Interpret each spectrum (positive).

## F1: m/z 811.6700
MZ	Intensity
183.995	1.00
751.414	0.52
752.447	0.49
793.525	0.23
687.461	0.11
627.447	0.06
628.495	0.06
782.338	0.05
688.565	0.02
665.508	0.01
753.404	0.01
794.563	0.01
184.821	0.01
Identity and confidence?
Tentative composition C47H92N2O6P+. A better scan would help confirm this. Some main peaks are unassigned, so the spectrum may be mixed. Elutes at 22.8 min.

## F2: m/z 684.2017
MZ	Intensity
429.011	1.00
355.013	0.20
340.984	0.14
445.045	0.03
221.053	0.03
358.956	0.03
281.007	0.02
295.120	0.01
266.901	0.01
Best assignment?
Reads as siloxane background ion. A better scan would help confirm this. Elutes at 21.6 min.

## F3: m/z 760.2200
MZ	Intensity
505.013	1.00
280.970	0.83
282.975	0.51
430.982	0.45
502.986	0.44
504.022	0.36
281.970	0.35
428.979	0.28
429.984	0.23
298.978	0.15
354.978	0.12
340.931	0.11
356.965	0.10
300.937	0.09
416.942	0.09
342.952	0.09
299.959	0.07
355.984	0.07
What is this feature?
Reads as siloxane background ion. A better scan would help confirm this. Elutes at 22.6 min.

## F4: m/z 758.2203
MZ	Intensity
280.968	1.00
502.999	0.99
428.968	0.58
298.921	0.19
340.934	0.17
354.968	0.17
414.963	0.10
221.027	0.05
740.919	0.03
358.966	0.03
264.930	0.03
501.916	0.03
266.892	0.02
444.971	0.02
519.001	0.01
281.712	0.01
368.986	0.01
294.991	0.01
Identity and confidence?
Reads as siloxane background ion. A better scan would help confirm this. Elutes at 22.6 min.

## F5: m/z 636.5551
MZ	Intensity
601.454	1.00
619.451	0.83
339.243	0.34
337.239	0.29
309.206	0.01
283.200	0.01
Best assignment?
Tentative composition C39H74NO5+. A better scan would help confirm this. Some main peaks are unassigned, so the spectrum may be mixed. Elutes at 22.4 min.

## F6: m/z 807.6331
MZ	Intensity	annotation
624.569	1.00
748.562	0.41	C42H80NNaO6P+ (loss of C3H9N)
146.982	0.10	C2H5NaO4P+
807.637	0.04	C45H89N2NaO6P+ precursor
602.589	0.02
584.577	0.02
Identity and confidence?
Tentatively the lipid SM 40:2;O2 (C45H89N2O6P, [M+Na]+). Elutes at 22.4 min.

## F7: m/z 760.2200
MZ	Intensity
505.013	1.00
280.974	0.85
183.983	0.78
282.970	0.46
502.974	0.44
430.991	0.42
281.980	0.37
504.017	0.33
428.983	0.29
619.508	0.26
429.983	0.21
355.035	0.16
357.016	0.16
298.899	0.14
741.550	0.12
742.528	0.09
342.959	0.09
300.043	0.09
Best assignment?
Reads as siloxane background ion. A better scan would help confirm this. Elutes at 22.9 min.

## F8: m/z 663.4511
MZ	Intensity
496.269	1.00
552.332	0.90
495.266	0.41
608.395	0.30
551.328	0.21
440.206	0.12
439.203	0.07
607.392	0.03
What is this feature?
Likely Tris(2,4-di-tert-butylphenyl)phosphate, CC(C)(C)c1ccc(OP(=O)(Oc2ccc(C(C)(C)C)cc2C(C)(C)C)Oc2ccc(C(C)(C)C)cc2C(C)(C)C)c(C(C)(C)C)c1 (C42H63O4P, [M+H]+). Elutes at 21.0 min.

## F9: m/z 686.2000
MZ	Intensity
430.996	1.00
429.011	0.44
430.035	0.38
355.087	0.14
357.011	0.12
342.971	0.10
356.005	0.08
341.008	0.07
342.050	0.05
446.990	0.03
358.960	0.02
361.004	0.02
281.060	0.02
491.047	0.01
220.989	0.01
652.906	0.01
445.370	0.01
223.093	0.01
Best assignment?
Reads as siloxane background ion. A better scan would help confirm this. Elutes at 21.6 min.

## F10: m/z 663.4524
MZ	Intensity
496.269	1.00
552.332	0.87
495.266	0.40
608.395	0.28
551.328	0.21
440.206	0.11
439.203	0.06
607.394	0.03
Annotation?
Likely Tris(2,4-di-tert-butylphenyl)phosphate, CC(C)(C)c1ccc(OP(=O)(Oc2ccc(C(C)(C)C)cc2C(C)(C)C)Oc2ccc(C(C)(C)C)cc2C(C)(C)C)c(C(C)(C)C)c1 (C42H63O4P, [M+H]+). Elutes at 21.2 min.

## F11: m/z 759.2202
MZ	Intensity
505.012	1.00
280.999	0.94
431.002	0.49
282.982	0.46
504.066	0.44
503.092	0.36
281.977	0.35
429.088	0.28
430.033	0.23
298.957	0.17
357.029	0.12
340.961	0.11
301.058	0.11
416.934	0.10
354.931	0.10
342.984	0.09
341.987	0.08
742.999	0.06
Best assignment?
Reads as siloxane background ion. A better scan would help confirm this. Elutes at 22.7 min.

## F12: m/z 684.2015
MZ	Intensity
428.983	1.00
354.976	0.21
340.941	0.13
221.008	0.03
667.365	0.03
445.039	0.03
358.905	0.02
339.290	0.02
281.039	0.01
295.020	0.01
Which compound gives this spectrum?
Reads as siloxane background ion. A better scan would help confirm this. Elutes at 21.8 min.

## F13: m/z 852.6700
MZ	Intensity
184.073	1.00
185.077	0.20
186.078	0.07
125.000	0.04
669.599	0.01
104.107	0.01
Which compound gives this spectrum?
Tentatively the lipid PC O-42:5 (C50H92NO7P, [M+H]+). The selected precursor is its M+2 isotope peak. Elutes at 22.9 min.

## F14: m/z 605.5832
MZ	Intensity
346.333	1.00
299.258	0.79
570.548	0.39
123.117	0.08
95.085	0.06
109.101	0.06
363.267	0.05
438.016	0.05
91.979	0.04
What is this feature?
Reads as inorganic or metal-containing ion. A better scan would help confirm this. Elutes at 22.6 min.

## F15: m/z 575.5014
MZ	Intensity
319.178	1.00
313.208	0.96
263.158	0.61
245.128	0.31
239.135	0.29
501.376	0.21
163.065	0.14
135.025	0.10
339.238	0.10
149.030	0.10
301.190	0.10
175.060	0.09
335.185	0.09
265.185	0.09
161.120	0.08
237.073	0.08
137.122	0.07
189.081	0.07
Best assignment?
Tentative composition C37H67O4+. A better scan would help confirm this. Some main peaks are unassigned, so the spectrum may be mixed. Elutes at 22.3 min.

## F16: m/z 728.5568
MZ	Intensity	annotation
392.194	1.00
337.180	0.25	C22H25O3+
710.452	0.12
390.248	0.06
294.233	0.01
587.522	0.01
339.201	0.01
Identity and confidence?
Tentative composition C41H79NO7P+. A better scan would help confirm this. Elutes at 22.0 min.

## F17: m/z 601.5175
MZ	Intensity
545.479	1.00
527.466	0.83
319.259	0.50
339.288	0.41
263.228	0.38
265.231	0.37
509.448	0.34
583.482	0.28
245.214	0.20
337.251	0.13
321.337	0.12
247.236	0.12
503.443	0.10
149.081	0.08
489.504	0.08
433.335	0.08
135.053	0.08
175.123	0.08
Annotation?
Tentative composition C39H69O4+. A better scan would help confirm this. Some main peaks are unassigned, so the spectrum may be mixed. Elutes at 22.4 min.

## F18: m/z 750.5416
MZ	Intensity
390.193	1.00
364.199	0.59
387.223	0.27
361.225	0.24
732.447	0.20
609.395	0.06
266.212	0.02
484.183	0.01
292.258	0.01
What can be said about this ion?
The ion is C43H77NO7P+. A better scan would help confirm this. Elutes at 20.2 min.

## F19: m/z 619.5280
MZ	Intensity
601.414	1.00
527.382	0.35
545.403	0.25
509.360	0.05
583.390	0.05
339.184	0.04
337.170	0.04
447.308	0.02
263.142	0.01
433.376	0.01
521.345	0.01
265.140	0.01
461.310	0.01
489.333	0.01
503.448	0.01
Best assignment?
The ion is C39H71O5+. A better scan would help confirm this. Some main peaks are unassigned, so the spectrum may be mixed. Elutes at 22.4 min.

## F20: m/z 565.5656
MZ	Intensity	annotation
310.310	1.00	C20H40NO+
282.279	0.99	C18H36NO+
327.337	0.47	C20H43N2O+
299.306	0.46	C18H39N2O+
281.295	0.26	C18H37N2+
309.326	0.26	C20H41N2+
565.567	0.05	C36H73N2O2+ precursor
547.558	0.01
What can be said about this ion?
[M+H]+ of C36H72N2O2; probably N-[2-(hexadecanoylamino)ethyl]octadecanamide, CCCCCCCCCCCCCCCCCC(=O)NCCNC(=O)CCCCCCCCCCCCCCC or a near isomer. Class: Fatty Acyls. Elutes at 22.8 min.
Structure candidates for C36H72N2O2 [M+H]+, most likely first: N-[2-(hexadecanoylamino)ethyl]octadecanamide, CCCCCCCCCCCCCCCCCC(=O)NCCNC(=O)CCCCCCCCCCCCCCC 0.73; something else 0.27

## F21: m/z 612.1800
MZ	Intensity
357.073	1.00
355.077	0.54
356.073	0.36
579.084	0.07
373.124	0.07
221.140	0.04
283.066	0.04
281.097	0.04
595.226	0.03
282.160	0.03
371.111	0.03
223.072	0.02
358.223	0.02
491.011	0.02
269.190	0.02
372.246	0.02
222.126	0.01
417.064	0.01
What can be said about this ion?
Reads as siloxane background ion. A better scan would help confirm this. Elutes at 20.4 min.

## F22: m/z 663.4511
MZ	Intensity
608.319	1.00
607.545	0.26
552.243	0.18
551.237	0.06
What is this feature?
The ion is C42H64O4P+. A better scan would help confirm this. Some main peaks are unassigned, so the spectrum may be mixed. Elutes at 21.0 min.

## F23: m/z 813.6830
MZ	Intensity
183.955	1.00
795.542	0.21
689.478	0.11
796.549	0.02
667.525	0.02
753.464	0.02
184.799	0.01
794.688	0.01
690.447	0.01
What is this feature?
Tentative composition C47H94N2O6P+. A better scan would help confirm this. Elutes at 23.0 min.

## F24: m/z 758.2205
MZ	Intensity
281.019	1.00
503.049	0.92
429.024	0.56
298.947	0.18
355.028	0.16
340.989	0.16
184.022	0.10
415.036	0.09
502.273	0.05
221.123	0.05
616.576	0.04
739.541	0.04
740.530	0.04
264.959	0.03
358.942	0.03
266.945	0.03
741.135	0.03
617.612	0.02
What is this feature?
Reads as siloxane background ion. A better scan would help confirm this. Elutes at 22.9 min.

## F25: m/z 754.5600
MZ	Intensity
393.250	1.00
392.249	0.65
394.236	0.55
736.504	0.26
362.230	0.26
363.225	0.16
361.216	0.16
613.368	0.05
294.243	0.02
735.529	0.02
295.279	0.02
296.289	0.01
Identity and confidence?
Candidate ion formulas, none certain: C46H76NO7+ (78% of fragment height). If right, neutral C46H75NO7, [M+H]+. If C46H76NO7+: main product ions: 394.236 C25H32NO3+, 361.216 C25H29O2+. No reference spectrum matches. Elutes at 21.8 min.

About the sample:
Acquired on: LTQ Velos ETD
Preparation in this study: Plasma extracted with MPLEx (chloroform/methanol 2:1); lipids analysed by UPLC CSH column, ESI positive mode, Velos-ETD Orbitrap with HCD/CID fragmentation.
Run type: pooled QC
Method: LC-MS/MS lipidomics, positive mode
Data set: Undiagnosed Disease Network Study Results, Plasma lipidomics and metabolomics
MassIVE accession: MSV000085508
